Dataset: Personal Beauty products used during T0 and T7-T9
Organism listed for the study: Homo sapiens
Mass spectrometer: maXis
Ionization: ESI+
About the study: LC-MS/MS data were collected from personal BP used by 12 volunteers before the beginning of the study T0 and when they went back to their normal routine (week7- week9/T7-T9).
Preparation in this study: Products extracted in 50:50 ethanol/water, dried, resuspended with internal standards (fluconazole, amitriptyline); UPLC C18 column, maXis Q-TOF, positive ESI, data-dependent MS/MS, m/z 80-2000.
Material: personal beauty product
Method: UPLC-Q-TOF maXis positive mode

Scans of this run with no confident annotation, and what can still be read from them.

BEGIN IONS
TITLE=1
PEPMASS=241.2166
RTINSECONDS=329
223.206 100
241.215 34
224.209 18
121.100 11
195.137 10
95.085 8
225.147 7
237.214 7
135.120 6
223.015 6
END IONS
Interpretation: [M+H]+ of C15H28O2; best candidate, uncertain: CC(C)(O)C1CCC2(C)CCCC(C)(O)C2C1. Confidence 0.56.
Candidates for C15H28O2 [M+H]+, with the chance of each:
- CC(C)(O)C1CCC2(C)CCCC(C)(O)C2C1 0.56
- 7-epi-ent-eudesmane-5,11-diol, CC1CCCC2(C)CCC(C(C)(C)O)CC12O 0.09
- 4-(3-methylcyclohexyl)-2-propan-2-yloxan-4-ol, CC1CCCC(C2(O)CCOC(C(C)C)C2)C1 0.05
- other 0.30
Fragment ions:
- 95.085 C7H11+
- 121.100 C9H13+
- 223.206 C15H27O+ (H2O lost)
- 241.215 precursor

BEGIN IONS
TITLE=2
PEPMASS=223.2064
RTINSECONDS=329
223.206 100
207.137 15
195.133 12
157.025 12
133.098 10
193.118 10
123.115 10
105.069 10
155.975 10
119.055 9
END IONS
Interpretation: Tentative composition C15H27O+.

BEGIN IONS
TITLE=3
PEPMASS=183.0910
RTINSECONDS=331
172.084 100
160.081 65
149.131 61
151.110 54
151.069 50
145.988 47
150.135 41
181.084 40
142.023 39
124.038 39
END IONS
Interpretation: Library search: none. Formula: undetermined.

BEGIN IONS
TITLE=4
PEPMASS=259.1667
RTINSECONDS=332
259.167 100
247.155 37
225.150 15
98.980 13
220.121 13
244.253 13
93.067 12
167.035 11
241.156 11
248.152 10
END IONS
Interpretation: Ion formula C15H24NaO2+; adduct and structure open. Another ion of the same compound would help confirm this.

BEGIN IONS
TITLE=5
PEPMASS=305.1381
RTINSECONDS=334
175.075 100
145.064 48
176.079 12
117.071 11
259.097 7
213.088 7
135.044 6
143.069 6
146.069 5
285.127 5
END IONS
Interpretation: Ion C17H21O5+, likely [M+H]+ of C17H20O5; structure open. Confidence 0.79.
Fragment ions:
- 117.071 C9H9+
- 135.044 C8H7O2+
- 143.069 C7H11O3+
- 145.064 C10H9O+
- 175.075 C11H11O2+
- 259.097 C15H15O4+ (C2H6O lost)

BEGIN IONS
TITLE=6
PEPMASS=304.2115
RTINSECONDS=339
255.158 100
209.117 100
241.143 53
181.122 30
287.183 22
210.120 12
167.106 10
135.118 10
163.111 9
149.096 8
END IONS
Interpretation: Tentative composition C15H30NO5+. Confidence 0.81.
Fragment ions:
- 135.118 C10H15+
- 149.096 C10H13O+
- 163.111 C11H15O+
- 167.106 C10H15O2+
- 209.117 C12H17O3+ (C3H13NO2 lost)
- 241.143 C13H21O4+ (C2H9NO lost)
- 255.158 C14H23O4+ (CH7NO lost)
- 287.183 C15H27O5+ (NH3 lost)

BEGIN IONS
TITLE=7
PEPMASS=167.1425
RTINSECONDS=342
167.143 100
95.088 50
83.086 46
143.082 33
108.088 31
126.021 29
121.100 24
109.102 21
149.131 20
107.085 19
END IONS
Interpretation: Tentative composition C11H19O+. Possibly formed in the source.

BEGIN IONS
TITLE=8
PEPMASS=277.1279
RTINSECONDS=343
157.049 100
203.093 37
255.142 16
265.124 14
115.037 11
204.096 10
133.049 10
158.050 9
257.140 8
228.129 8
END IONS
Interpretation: [M+H]+ of C12H20O7; best candidate, uncertain: Triethyl citrate, CCOC(=O)CC(O)(CC(=O)OCC)C(=O)OCC. Confidence 0.62.
Candidates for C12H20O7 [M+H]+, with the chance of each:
- Triethyl citrate, CCOC(=O)CC(O)(CC(=O)OCC)C(=O)OCC 0.62
- other 0.38
Fragment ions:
- 133.049 C5H9O4+
- 157.049 C7H9O4+
- 203.093 C9H15O5+ (C3H6O2 lost)

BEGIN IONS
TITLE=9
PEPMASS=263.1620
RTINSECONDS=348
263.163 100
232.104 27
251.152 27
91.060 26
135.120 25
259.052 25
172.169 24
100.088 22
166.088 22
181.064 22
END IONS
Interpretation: Tentative composition C14H24NaO3+. Another ion of the same compound would help confirm this. Some main peaks are unassigned, so the spectrum may be mixed.

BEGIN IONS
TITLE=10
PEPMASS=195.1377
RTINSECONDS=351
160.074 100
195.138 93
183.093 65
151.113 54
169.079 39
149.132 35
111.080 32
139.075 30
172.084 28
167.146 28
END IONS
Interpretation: Tentative composition C12H19O2+. Possibly formed in the source. Some main peaks are unassigned, so the spectrum may be mixed.

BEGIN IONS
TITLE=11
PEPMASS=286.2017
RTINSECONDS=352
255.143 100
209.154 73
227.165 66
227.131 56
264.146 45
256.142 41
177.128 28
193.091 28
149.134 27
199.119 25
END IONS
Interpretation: Tentative composition C15H28NO4+. Some main peaks are unassigned, so the spectrum may be mixed.

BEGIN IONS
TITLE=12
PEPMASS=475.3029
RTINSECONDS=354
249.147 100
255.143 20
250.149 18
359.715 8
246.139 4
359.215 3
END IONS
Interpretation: Tentatively Methyl dihydrojasmonate, CCCCCC1C(=O)CCC1CC(=O)OC or a related isomer (C13H22O3, [2M+Na]+). Another ion of the same compound would help confirm this. Confidence 0.61.

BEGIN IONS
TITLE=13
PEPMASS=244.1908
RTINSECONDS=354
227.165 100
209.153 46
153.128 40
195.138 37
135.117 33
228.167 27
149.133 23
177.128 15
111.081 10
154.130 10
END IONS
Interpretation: [M+NH4]+ of C13H22O3; probably Methyl dihydrojasmonate, CCCCCC1C(=O)CCC1CC(=O)OC or a near isomer. Confidence 0.87.
Candidates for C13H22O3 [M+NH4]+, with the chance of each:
- Methyl dihydrojasmonate, CCCCCC1C(=O)CCC1CC(=O)OC 0.36
- methyl 2-(3-oxo-1-pentylcyclopentyl)acetate, CCCCCC1(CC(=O)OC)CCC(=O)C1 0.04
- methyl 2-(5-tert-butyl-2-oxocyclohexyl)acetate, COC(=O)CC1CC(C(C)(C)C)CCC1=O 0.03
- methyl (3S)-3-[(1S)-2-oxocyclopentyl]heptanoate, CCCCC(CC(=O)OC)C1CCCC1=O 0.03
- other 0.54
Fragment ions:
- 111.081 C7H11O+
- 135.117 C10H15+
- 149.133 C11H17+ (C2H9NO3 lost)
- 153.128 C10H17O+ (C3H9NO2 lost)
- 177.128 C12H17O+ (CH9NO2 lost)
- 195.138 C12H19O2+ (CH7NO lost)
- 209.153 C13H21O2+ (H2O + NH3 lost)
- 227.165 C13H23O3+ (NH3 lost)

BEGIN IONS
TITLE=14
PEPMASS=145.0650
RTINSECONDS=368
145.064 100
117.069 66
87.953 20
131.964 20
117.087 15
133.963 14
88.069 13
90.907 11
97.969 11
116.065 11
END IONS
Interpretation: Ion C10H9O+, likely [M+H]+ of C10H8O; structure open.

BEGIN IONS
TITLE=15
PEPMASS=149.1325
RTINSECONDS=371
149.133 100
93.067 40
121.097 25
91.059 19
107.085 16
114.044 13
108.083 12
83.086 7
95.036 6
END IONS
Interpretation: Tentative composition C11H17+. Possibly formed in the source.

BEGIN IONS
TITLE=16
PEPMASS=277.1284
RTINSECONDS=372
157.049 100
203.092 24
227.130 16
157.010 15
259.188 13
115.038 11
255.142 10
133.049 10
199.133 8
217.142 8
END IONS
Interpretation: [M+H]+ of C12H20O7; best candidate, uncertain: Triethyl citrate, CCOC(=O)CC(O)(CC(=O)OCC)C(=O)OCC. Confidence 0.62.
Candidates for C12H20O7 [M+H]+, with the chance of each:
- Triethyl citrate, CCOC(=O)CC(O)(CC(=O)OCC)C(=O)OCC 0.62
- triethyl 1-hydroxypropane-1,2,3-tricarboxylate, CCOC(=O)CC(C(=O)OCC)C(O)C(=O)OCC 0.03
- other 0.35
Fragment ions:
- 115.038 C5H7O3+
- 133.049 C5H9O4+
- 157.049 C7H9O4+
- 199.133 C11H19O3+ (CH2O4 lost)
- 203.092 C9H15O5+ (C3H6O2 lost)

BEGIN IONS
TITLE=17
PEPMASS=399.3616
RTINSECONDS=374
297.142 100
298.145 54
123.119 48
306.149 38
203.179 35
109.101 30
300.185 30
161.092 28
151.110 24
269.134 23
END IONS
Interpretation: Tentative composition C23H47N2O3+. This scan alone may not settle the call. Some main peaks are unassigned, so the spectrum may be mixed.

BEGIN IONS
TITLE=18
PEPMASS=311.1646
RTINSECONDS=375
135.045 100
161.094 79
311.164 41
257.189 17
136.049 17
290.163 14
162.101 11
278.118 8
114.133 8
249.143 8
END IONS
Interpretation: [M+H]+ of C20H22O3; best candidate, uncertain: Avobenzone, COc1ccc(C(=O)CC(=O)c2ccc(C(C)(C)C)cc2)cc1.

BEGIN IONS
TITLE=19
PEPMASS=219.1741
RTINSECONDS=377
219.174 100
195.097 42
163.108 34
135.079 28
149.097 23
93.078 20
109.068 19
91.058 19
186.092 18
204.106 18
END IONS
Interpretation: Tentative composition C15H23O+. Some main peaks are unassigned, so the spectrum may be mixed.

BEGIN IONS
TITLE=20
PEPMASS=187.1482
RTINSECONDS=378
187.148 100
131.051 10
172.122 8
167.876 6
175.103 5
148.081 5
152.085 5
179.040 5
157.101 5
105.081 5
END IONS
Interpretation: Tentative composition C14H19+. The call may need more than this one scan.

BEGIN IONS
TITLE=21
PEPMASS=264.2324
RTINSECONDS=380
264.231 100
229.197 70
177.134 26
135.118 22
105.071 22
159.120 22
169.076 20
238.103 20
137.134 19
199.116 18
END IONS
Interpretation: Tentative composition C17H30NO+.

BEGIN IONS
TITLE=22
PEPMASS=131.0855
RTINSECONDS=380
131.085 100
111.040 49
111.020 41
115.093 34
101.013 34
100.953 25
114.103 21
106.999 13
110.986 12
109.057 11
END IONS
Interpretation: Tentative composition C10H11+. This scan alone may not settle the call. Some main peaks are unassigned, so the spectrum may be mixed.

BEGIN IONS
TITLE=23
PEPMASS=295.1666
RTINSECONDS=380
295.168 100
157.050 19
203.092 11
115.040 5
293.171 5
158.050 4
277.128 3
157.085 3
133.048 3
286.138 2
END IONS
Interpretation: Ion formula C18H24NaO2+; adduct and structure open. Another ion of the same compound would help confirm this.

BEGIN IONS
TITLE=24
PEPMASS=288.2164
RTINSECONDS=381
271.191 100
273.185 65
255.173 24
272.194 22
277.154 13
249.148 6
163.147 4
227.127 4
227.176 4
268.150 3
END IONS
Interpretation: Tentative composition C15H30NO4+. Some main peaks are unassigned, so the spectrum may be mixed.

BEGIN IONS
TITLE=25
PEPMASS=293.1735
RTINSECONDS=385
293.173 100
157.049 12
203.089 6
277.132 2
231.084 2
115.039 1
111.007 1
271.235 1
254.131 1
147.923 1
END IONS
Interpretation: Tentative composition C15H26NaO4+. Another ion of the same compound would help confirm this. Confidence 0.78.
Fragment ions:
- 111.007 C5H3O3+
- 115.039 C5H7O3+
- 157.049 C7H9O4+
- 293.173 precursor

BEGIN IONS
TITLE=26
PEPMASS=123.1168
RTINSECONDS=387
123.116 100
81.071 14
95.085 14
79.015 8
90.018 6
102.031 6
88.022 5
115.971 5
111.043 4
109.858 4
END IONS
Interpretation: Tentative composition C9H15+.

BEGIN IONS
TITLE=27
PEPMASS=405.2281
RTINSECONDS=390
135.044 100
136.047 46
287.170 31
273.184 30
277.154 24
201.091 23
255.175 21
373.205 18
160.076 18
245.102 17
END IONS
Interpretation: Tentative composition C23H33O6+. Another ion of the same compound would help confirm this. Some main peaks are unassigned, so the spectrum may be mixed.

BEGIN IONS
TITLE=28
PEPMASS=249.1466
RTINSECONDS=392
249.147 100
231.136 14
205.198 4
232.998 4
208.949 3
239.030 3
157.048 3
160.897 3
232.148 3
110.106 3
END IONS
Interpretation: Ion formula C13H22NaO3+; adduct and structure open. Another ion of the same compound would help confirm this.

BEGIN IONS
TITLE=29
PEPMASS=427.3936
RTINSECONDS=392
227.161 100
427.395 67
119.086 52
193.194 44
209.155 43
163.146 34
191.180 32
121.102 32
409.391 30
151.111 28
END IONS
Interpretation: Tentative composition C30H51O+. Some main peaks are unassigned, so the spectrum may be mixed.

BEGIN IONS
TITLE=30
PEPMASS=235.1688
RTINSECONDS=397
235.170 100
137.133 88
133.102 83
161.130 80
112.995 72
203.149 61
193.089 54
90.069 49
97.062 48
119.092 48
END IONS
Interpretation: Tentative composition C15H23O2+. Some main peaks are unassigned, so the spectrum may be mixed.

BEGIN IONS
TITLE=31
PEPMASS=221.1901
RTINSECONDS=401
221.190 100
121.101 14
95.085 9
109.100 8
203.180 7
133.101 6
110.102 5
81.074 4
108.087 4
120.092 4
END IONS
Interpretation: Ion formula C15H25O+; adduct and structure open.

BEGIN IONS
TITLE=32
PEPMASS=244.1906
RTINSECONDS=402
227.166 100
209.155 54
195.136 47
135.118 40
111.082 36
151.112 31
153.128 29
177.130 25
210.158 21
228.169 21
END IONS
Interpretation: [M+NH4]+ of C13H22O3; best candidate, uncertain: Methyl dihydrojasmonate, CCCCCC1C(=O)CCC1CC(=O)OC. Some main peaks are unassigned, so the spectrum may be mixed.

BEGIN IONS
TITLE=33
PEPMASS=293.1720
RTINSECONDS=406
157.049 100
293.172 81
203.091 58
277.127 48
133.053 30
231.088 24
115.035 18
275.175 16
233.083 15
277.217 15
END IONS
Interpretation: Tentative composition C15H26NaO4+. Another ion of the same compound would help confirm this. Some main peaks are unassigned, so the spectrum may be mixed.

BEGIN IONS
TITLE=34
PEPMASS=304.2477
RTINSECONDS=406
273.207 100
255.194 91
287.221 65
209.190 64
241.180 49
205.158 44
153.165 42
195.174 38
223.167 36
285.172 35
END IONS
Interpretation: Tentative composition C16H34NO4+. Some main peaks are unassigned, so the spectrum may be mixed.
